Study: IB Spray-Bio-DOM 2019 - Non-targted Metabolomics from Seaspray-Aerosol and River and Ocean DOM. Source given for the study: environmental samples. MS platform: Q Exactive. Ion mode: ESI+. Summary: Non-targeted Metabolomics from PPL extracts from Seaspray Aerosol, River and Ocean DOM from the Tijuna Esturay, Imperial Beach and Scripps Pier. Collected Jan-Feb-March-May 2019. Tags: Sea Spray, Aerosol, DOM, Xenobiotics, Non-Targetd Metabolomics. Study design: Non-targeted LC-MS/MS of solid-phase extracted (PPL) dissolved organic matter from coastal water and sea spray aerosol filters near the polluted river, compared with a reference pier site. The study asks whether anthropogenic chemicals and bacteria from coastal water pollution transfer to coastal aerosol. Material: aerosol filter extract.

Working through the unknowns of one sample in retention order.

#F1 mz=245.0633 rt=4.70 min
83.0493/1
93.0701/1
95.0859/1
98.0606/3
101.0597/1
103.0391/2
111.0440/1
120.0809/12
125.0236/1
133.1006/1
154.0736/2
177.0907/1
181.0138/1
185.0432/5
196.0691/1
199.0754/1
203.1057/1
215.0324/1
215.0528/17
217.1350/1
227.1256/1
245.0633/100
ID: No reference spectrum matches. No confident formula. Mass differences fit CH2O to 215.0528, C2H4O2 to 185.0432. Small ions: 103.0391 C4H7O3+, 98.0606 C5H8NO+, 93.0701 C7H9+.

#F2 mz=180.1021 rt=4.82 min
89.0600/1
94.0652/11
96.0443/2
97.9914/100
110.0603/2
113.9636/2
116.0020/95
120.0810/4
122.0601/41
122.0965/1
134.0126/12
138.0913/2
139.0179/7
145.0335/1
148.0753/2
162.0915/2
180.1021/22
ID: Best ion formula, uncertain: C10H14NO2+. Some main peaks are unassigned, so the spectrum may be mixed.

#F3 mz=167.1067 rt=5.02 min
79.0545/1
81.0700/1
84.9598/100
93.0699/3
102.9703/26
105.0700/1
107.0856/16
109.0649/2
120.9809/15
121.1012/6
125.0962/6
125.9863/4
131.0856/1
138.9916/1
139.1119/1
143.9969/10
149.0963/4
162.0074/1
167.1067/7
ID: Best ion formula, uncertain: C10H15O2+. Some main peaks are unassigned, so the spectrum may be mixed.

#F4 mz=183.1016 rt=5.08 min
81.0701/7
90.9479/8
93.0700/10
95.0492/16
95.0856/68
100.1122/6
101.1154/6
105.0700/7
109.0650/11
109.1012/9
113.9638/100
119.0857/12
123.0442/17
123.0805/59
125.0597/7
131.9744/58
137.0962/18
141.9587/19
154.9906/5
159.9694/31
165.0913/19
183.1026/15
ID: C10H15O3+; most likely C10H14O3 as [M+H]+. No structure assigned.
Fragment ions: 81.0701 C6H9+; 93.0700 C7H9+ (loss of C3H6O3); 95.0492 C6H7O+ (loss of C4H8O2); 95.0856 C7H11+ (loss of C3H4O3); 105.0700 C8H9+ (loss of C2H6O3); 109.0650 C7H9O+ (loss of C3H6O2); 109.1012 C8H13+ (loss of C2H2O3); 119.0857 C9H11+ (loss of CH2O2 + H2O); 123.0442 C7H7O2+ (loss of C3H8O); 123.0805 C8H11O+ (loss of C2H4O2); 125.0597 C7H9O2+ (loss of C3H6O); 137.0962 C9H13O+ (loss of CH2O2); 165.0913 C10H13O2+ (loss of H2O); 183.1026 precursor

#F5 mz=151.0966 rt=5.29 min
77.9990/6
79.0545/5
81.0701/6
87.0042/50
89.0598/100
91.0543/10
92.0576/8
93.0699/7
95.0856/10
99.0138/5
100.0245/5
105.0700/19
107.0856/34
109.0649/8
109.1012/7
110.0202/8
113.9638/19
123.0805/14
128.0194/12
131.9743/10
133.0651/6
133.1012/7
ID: Ion formula C6H15O4+; adduct and structure open. Possibly formed in the source. Some main peaks are unassigned, so the spectrum may be mixed.

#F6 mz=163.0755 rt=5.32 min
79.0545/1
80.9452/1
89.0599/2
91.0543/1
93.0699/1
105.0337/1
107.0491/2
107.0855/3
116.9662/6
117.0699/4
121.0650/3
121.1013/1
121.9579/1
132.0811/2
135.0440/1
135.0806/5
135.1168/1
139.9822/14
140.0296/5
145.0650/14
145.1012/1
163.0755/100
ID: Ion formula C10H11O2+; adduct and structure open. This scan alone may not settle the call.
Fragment ions: 79.0545 C6H7+ (loss of C4H4O2); 91.0543 C7H7+ (loss of C3H4O2); 93.0699 C7H9+ (loss of C3H2O2); 105.0337 C7H5O+ (loss of C3H6O); 107.0491 C7H7O+ (loss of C3H4O); 107.0855 C8H11+ (loss of C2O2); 117.0699 C9H9+ (loss of CH2O2); 121.0650 C8H9O+ (loss of C2H2O); 135.0440 C8H7O2+ (loss of C2H4); 135.0806 C9H11O+ (loss of CO); 145.0650 C10H9O+ (loss of H2O); 163.0755 precursor

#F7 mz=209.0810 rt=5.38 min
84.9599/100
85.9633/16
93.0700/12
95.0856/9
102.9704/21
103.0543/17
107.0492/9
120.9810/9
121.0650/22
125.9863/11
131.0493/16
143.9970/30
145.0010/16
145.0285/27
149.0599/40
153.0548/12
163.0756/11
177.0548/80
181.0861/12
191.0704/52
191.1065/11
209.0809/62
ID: Ion formula C11H13O4+; adduct and structure open.
Fragment ions: 93.0700 C7H9+; 95.0856 C7H11+; 103.0543 C8H7+; 107.0492 C7H7O+; 121.0650 C8H9O+ (loss of C3H4O3); 131.0493 C9H7O+ (loss of C2H6O3); 145.0285 C9H5O2+ (loss of C2H8O2); 149.0599 C9H9O2+ (loss of C2H4O2); 153.0548 C8H9O3+ (loss of C3H4O); 163.0756 C10H11O2+ (loss of CH2O2); 177.0548 C10H9O3+ (loss of CH4O); 181.0861 C10H13O3+ (loss of CO); 191.0704 C11H11O3+ (loss of H2O); 209.0809 precursor

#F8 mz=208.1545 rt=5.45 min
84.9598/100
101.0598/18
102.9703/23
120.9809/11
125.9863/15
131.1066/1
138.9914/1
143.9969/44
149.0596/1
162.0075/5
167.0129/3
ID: Best ion formula, uncertain: C9H22NO4+. This ion alone may not settle the call. Some main peaks are unassigned, so the spectrum may be mixed.

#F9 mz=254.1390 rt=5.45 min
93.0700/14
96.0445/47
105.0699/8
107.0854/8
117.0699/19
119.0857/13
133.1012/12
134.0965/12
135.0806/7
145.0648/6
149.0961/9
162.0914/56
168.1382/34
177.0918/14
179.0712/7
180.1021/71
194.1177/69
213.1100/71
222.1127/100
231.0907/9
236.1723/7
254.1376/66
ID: Best ion formula, uncertain: C13H20NO4+.
Fragment ions: 93.0700 C7H9+; 96.0445 C5H6NO+; 105.0699 C8H9+; 107.0854 C8H11+; 117.0699 C9H9+; 119.0857 C9H11+; 133.1012 C10H13+; 134.0965 C9H12N+; 135.0806 C9H11O+; 145.0648 C10H9O+; 149.0961 C10H13O+; 162.0914 C10H12NO+ (loss of C3H8O3); 168.1382 C10H18NO+ (loss of C3H2O3); 177.0918 C11H13O2+ (loss of C2H7NO2); 179.0712 C10H11O3+ (loss of C3H9NO); 180.1021 C10H14NO2+ (loss of C3H6O2); 194.1177 C11H16NO2+ (loss of C2H4O2); 222.1127 C12H16NO3+ (loss of CH4O); 254.1376 precursor

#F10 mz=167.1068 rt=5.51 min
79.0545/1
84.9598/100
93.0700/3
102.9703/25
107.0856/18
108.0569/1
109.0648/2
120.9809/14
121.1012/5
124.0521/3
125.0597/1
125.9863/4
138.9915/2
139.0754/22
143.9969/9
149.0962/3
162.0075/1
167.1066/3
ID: Best ion formula, uncertain: C10H15O2+. Some main peaks are unassigned, so the spectrum may be mixed.

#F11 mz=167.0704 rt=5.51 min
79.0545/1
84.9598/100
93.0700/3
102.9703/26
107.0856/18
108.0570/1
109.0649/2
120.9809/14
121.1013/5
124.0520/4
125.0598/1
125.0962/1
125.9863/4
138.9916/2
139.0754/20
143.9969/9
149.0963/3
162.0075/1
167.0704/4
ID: C9H11O3+; most likely C9H10O3 as [M+H]+. No structure assigned. Some main peaks are unassigned, so the spectrum may be mixed.

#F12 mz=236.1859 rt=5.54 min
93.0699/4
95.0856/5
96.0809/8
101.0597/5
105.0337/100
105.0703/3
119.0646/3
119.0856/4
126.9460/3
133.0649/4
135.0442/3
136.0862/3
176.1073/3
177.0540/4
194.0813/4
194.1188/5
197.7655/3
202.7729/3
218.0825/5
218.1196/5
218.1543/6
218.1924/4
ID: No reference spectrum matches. Formula candidates: C11H26NO4+, score 0.36.

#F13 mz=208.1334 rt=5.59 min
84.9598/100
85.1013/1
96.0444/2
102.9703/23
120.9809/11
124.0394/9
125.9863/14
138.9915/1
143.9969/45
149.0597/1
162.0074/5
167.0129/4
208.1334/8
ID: Best ion formula, uncertain: C12H18NO2+. Some main peaks are unassigned, so the spectrum may be mixed.

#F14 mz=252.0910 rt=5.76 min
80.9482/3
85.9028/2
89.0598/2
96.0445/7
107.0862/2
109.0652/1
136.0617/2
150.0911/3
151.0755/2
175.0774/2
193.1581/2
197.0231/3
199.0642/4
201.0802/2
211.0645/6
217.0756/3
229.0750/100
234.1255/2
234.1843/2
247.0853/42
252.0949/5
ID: Likely metal adduct ion.

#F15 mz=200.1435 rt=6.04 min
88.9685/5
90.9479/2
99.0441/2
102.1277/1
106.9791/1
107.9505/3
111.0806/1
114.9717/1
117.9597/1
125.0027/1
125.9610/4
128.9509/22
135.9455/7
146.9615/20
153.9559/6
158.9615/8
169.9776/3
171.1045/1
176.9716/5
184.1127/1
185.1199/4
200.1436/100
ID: Likely inorganic or metal-containing ion.

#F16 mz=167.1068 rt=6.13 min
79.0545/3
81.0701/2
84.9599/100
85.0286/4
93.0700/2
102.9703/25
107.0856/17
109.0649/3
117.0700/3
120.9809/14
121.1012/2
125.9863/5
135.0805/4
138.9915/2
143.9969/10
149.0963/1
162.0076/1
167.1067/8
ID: Best ion formula, uncertain: C10H15O2+. Some main peaks are unassigned, so the spectrum may be mixed.

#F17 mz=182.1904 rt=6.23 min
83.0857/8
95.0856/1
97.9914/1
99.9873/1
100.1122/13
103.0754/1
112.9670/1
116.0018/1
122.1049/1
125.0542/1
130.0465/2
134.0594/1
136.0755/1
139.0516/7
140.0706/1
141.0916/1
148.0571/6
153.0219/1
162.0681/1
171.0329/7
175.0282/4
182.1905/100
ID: Ion formula C12H24N+; adduct and structure open.

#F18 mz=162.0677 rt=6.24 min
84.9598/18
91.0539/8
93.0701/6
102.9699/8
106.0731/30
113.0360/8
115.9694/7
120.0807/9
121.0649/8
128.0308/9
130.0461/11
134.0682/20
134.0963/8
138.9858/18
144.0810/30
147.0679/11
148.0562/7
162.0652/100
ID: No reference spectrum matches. No confident formula. Small ions: 121.0649 C8H9O+, 93.0701 C7H9+, 91.0539 C7H7+. Commonly read as 91.0539 (benzyl or tropylium), though other structures fit.

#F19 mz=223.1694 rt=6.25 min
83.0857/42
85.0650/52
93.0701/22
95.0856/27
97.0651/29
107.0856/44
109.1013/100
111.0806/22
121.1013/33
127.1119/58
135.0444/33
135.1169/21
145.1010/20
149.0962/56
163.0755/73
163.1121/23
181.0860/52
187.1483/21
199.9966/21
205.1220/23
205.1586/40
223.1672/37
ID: C14H23O2+; most likely C14H22O2 as [M+H]+. No structure assigned.
Fragment ions: 83.0857 C6H11+; 85.0650 C5H9O+; 93.0701 C7H9+; 95.0856 C7H11+; 97.0651 C6H9O+; 107.0856 C8H11+; 109.1013 C8H13+; 111.0806 C7H11O+; 121.1013 C9H13+; 127.1119 C8H15O+ (loss of C6H8O); 135.1169 C10H15+ (loss of C4H8O2); 145.1010 C11H13+ (loss of C3H10O2); 149.0962 C10H13O+ (loss of C4H10O); 163.1121 C11H15O+ (loss of C3H8O); 187.1483 C14H19+ (loss of 2 H2O); 205.1586 C14H21O+ (loss of H2O); 223.1672 precursor

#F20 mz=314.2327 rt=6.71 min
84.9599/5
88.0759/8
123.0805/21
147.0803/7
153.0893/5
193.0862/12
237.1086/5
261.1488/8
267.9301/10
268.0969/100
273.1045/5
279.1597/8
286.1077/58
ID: Best ion formula, uncertain: C17H32NO4+. Some main peaks are unassigned, so the spectrum may be mixed.

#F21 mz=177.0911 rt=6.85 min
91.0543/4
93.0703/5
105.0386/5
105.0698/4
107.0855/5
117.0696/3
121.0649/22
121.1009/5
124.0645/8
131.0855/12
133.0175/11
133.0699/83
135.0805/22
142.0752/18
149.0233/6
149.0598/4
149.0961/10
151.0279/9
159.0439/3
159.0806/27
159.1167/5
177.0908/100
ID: Ion formula C11H13O2+; adduct and structure open.

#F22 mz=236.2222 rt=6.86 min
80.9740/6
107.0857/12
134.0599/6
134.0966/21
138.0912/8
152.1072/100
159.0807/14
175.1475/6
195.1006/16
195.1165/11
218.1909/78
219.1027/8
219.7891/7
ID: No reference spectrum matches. No confident formula.
